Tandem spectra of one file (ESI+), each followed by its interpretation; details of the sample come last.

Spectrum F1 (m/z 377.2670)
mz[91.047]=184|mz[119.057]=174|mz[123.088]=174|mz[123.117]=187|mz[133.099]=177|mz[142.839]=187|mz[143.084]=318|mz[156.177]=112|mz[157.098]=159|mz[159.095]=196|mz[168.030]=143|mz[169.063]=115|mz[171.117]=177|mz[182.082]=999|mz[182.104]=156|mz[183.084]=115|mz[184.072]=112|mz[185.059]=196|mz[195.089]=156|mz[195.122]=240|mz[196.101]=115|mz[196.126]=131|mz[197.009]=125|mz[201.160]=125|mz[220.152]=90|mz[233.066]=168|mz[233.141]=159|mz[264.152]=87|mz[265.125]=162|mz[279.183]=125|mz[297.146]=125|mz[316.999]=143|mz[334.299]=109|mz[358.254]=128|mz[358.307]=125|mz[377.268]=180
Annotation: Low-mass fragments fit 171.117 C13H15+, 123.117 C9H15+. No confident formula. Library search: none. RT = 480 s

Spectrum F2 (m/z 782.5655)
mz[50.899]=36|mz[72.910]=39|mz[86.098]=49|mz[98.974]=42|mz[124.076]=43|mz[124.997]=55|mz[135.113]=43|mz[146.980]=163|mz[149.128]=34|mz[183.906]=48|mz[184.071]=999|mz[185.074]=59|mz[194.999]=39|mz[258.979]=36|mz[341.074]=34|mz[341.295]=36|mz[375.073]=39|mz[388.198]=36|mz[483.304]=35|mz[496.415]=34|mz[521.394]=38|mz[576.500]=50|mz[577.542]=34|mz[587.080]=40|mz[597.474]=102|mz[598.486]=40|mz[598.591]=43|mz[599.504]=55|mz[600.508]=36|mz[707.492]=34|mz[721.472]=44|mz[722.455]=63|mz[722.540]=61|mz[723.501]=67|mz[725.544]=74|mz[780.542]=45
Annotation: Tentative composition C44H81NO8P+. RT = 486 s.
Annotated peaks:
  m/z 725.544 C42H78O7P+
  m/z 722.540 C42H77NO6P+
  m/z 599.504 C39H67O4+
  m/z 598.591 C41H76NO+
  m/z 576.500 C36H66NO4+
  m/z 124.076 C7H10NO+

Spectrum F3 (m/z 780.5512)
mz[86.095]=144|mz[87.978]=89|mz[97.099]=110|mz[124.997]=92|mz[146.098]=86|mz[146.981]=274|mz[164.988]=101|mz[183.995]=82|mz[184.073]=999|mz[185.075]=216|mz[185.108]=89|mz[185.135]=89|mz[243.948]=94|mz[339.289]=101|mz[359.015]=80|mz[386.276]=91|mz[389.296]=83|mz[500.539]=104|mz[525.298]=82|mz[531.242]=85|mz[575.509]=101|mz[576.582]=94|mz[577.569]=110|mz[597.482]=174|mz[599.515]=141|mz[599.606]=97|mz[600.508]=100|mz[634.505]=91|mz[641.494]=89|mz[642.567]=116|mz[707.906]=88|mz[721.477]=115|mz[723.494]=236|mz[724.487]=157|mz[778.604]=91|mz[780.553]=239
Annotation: Likely the lipid PC 36:5 (C44H78NO8P, [M+H]+). RT = 498 s.
Annotated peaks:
  m/z 780.553 precursor
  m/z 724.487 C40H71NO8P+
  m/z 723.494 C41H72O8P+
  m/z 721.477 C41H70O8P+
  m/z 599.606 C42H79O+
  m/z 577.569 C42H73+
  m/z 525.298 C28H46O7P+
  m/z 339.289 C21H39O3+
  m/z 86.095 C5H12N+

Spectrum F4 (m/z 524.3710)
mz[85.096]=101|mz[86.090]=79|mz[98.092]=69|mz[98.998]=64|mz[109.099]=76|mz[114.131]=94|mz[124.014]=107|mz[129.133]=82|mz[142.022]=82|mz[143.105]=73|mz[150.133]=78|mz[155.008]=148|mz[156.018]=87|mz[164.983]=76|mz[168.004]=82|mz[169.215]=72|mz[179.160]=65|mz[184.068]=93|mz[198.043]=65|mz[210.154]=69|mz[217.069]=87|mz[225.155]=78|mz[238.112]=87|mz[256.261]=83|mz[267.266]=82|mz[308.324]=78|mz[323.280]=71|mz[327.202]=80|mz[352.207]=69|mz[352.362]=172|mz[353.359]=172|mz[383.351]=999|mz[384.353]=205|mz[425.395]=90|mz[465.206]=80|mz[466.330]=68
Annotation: Tentative composition C26H55NO7P+. Class: Glycerophospholipids. RT = 509 s.
Annotated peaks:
  m/z 466.330 C23H49NO6P+
  m/z 383.351 C24H47O3+
  m/z 267.266 C18H35O+
  m/z 256.261 C16H34NO+
  m/z 168.004 C3H7NO5P+
  m/z 124.014 C2H7NO3P+
  m/z 109.099 C8H13+

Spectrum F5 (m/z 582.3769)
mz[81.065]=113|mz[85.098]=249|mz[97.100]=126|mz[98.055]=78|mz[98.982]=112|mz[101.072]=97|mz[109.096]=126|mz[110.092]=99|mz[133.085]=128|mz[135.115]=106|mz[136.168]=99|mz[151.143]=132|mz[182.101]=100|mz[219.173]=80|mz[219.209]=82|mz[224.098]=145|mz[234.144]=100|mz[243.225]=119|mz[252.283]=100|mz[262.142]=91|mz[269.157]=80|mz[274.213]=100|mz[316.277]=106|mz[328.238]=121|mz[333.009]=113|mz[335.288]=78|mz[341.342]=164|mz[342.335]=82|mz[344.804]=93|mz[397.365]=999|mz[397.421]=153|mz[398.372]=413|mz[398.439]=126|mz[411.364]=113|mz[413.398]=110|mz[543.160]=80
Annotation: Tentatively the lipid LPS 22:0 (C28H56NO9P, [M+H]+). RT = 518 s.
Annotated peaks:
  m/z 413.398 C26H53O3+
  m/z 397.365 C25H49O3+
  m/z 342.335 C21H44NO2+
  m/z 341.342 C22H45O2+
  m/z 262.142 C15H20NO3+
  m/z 219.209 C16H27+
  m/z 219.173 C15H23O+
  m/z 182.101 C6H16NO5+
  m/z 135.115 C10H15+
  m/z 133.085 C6H13O3+
  m/z 97.100 C7H13+

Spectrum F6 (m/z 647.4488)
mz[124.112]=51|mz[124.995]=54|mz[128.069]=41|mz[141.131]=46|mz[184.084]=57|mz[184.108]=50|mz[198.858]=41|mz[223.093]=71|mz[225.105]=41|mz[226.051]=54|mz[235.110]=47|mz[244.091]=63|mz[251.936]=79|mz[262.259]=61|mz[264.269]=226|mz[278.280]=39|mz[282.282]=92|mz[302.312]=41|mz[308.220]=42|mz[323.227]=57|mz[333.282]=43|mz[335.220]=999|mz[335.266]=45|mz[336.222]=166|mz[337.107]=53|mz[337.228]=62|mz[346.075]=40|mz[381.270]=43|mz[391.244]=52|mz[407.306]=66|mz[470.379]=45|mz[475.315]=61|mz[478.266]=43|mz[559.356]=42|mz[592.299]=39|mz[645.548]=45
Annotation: Tentative composition C36H64NaO8+. A better scan would help confirm this. RT = 524 s.
Annotated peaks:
  m/z 559.356 C31H52NaO7+
  m/z 223.093 C10H16NaO4+

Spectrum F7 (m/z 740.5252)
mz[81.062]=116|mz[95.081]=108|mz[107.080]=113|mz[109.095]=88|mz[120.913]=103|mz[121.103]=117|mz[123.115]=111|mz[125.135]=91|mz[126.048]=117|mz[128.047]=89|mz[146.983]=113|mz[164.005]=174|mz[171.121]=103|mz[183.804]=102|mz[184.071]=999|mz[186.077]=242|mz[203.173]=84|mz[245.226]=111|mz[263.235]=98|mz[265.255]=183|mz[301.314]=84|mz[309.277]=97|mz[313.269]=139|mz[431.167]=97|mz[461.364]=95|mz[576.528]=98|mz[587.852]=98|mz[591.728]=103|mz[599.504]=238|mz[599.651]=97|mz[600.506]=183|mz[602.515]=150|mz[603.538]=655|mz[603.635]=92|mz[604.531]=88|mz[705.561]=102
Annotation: Tentative composition C41H75NO8P+. RT = 530 s.
Annotated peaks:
  m/z 603.538 C39H71O4+
  m/z 602.515 C38H68NO4+
  m/z 600.506 C35H71NO4P+
  m/z 599.504 C39H67O4+
  m/z 461.364 C29H49O4+
  m/z 309.277 C20H37O2+
  m/z 263.235 C18H31O+
  m/z 245.226 C18H29+
  m/z 146.983 C4H4O4P+
  m/z 128.047 C2H11NO3P+
  m/z 123.115 C9H15+

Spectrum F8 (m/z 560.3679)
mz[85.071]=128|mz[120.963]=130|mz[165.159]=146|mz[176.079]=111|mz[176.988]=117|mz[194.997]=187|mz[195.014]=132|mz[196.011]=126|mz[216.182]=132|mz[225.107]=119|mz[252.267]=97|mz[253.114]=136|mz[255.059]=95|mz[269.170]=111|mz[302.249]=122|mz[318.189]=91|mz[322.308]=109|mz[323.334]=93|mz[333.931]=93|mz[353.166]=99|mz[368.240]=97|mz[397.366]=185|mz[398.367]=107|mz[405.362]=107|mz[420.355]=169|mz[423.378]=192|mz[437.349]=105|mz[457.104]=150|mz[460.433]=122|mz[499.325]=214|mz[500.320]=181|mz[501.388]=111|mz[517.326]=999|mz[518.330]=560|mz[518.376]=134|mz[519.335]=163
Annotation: Tentatively the lipid PE O-22:0 (C27H56NO7P, [M+Na]+). RT = 533 s.
Annotated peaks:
  m/z 517.326 C25H51NaO7P+
  m/z 423.378 C25H52NaO3+
  m/z 397.366 C25H49O3+
  m/z 353.166 C13H31NaO7P+
  m/z 302.249 C20H32NO+
  m/z 269.170 C13H26NaO4+
  m/z 255.059 C6H17NaO7P+
  m/z 252.267 C17H34N+
  m/z 225.107 C10H18NaO4+

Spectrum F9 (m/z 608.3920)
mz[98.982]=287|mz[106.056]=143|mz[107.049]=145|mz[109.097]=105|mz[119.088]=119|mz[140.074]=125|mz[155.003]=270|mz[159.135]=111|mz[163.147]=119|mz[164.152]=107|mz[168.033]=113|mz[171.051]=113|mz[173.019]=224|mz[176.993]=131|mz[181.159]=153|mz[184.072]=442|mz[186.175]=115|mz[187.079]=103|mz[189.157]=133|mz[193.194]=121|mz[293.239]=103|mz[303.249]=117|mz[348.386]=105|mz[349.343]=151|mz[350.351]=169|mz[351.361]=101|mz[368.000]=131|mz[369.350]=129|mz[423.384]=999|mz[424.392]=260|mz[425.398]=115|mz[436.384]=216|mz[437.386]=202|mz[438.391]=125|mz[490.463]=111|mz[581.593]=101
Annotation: Tentatively the lipid LPS 24:1 (C30H58NO9P, [M+H]+). RT = 534 s.
Annotated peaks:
  m/z 438.391 C27H52NO3+
  m/z 423.384 C27H51O3+
  m/z 369.350 C27H45+
  m/z 351.361 C24H47O+
  m/z 349.343 C24H45O+
  m/z 303.249 C17H35O4+
  m/z 193.194 C14H25+
  m/z 181.159 C12H21O+
  m/z 176.993 C5H6O5P+
  m/z 163.147 C12H19+
  m/z 107.049 C7H7O+

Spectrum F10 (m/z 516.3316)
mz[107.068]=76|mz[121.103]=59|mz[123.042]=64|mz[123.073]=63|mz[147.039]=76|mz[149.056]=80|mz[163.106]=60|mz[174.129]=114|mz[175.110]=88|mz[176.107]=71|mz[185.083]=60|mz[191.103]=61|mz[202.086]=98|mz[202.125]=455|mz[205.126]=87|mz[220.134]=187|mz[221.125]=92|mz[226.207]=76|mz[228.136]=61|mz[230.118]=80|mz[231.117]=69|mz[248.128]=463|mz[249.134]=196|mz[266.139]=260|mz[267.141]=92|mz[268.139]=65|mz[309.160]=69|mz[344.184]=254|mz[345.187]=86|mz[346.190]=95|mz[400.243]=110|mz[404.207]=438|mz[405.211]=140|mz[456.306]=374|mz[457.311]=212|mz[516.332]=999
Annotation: Ion C28H47NNaO6+, likely [M+Na]+ of C28H47NO6; structure open. RT = 535 s.
Annotated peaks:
  m/z 516.332 precursor
  m/z 456.306 C26H43NNaO4+
  m/z 400.243 C22H35NNaO4+
  m/z 344.184 C18H27NNaO4+
  m/z 266.139 C14H20NO4+
  m/z 248.128 C14H18NO3+
  m/z 231.117 C18H15+
  m/z 230.118 C14H16NO2+
  m/z 220.134 C13H18NO2+
  m/z 202.086 C12H12NO2+
  m/z 191.103 C10H16NaO2+
  m/z 176.107 C11H14NO+
  m/z 149.056 C7H10NaO2+

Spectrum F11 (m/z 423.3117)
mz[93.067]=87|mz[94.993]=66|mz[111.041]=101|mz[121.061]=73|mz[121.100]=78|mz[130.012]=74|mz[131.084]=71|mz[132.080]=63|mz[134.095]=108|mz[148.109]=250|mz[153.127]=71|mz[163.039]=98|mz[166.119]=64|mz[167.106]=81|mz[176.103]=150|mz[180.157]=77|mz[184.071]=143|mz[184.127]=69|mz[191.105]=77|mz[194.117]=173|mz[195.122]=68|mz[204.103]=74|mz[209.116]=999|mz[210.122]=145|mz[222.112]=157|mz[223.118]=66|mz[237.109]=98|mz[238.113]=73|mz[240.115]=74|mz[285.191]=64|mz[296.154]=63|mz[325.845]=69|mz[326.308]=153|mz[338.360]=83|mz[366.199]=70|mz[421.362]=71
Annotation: Tentative composition C25H43O5+. A better scan would help confirm this. RT = 539 s.
Annotated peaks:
  m/z 237.109 C13H17O4+
  m/z 209.116 C12H17O3+
  m/z 191.105 C12H15O2+
  m/z 167.106 C10H15O2+
  m/z 163.039 C9H7O3+
  m/z 153.127 C10H17O+
  m/z 131.084 C10H11+
  m/z 121.100 C9H13+

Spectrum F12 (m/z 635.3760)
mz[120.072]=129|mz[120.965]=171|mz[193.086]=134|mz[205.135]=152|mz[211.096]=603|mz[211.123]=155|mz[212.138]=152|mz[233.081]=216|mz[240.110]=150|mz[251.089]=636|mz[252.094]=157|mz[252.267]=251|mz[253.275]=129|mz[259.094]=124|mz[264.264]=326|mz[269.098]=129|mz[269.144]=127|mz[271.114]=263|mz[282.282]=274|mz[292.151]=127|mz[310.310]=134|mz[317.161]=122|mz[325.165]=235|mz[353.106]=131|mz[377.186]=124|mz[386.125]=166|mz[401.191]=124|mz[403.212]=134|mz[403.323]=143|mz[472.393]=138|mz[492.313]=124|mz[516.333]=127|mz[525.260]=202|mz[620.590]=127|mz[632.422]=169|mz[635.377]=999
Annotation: Tentative composition C33H56NaO10+. Another ion of the same compound would help confirm this. RT = 559 s

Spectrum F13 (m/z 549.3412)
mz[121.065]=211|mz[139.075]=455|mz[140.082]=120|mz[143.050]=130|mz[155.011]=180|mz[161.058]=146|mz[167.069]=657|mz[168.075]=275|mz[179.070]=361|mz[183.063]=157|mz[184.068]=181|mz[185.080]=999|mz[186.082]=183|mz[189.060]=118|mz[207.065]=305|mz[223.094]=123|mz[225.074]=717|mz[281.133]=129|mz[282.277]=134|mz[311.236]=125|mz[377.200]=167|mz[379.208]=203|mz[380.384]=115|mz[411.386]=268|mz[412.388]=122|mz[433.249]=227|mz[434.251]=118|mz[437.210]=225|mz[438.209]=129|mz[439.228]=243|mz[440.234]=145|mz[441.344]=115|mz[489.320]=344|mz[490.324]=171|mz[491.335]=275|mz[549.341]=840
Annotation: Tentative composition C29H50NaO8+. Another ion of the same compound would help confirm this. RT = 566 s.
Annotated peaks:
  m/z 549.341 precursor
  m/z 437.210 C21H34NaO8+
  m/z 311.236 C20H32NaO+
  m/z 223.094 C10H16NaO4+
  m/z 207.065 C11H11O4+
  m/z 185.080 C9H13O4+
  m/z 179.070 C10H11O3+
  m/z 167.069 C9H11O3+
  m/z 139.075 C8H11O2+
  m/z 121.065 C8H9O+

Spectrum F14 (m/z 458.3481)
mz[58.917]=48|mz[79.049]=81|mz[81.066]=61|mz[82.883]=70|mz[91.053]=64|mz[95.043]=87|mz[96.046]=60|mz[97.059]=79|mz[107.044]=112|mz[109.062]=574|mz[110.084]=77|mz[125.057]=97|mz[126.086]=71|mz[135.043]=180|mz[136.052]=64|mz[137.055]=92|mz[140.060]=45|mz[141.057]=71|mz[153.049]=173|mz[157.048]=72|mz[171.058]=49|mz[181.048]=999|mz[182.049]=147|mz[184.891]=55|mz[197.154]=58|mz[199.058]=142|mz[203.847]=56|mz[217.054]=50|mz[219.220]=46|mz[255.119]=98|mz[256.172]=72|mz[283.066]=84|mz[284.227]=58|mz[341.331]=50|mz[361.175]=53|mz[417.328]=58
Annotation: Tentative composition C26H44N5O2+. Some main peaks are unassigned, so the spectrum may be mixed. RT = 569 s

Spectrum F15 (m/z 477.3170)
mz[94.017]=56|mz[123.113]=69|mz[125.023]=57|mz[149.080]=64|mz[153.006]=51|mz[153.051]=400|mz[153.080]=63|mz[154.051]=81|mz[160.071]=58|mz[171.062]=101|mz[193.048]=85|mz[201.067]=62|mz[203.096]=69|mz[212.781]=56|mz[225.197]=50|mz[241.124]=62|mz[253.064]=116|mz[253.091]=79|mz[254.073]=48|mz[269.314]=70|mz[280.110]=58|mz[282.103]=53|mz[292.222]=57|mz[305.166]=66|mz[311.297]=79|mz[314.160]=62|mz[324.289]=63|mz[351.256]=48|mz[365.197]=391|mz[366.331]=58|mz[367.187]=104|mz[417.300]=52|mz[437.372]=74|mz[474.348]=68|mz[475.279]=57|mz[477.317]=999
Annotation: Tentative composition C26H46NaO6+. A better scan would help confirm this. RT = 577 s

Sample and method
Source given for the study: Homo sapiens
Instrument: maXis
Study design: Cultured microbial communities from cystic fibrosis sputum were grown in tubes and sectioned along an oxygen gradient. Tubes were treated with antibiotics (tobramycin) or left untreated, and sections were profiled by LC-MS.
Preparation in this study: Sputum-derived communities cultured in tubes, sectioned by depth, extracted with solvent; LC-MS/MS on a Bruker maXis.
Material: sputum culture section
Treatment: untreated
Data set: 3D WinCF Tubes
Repository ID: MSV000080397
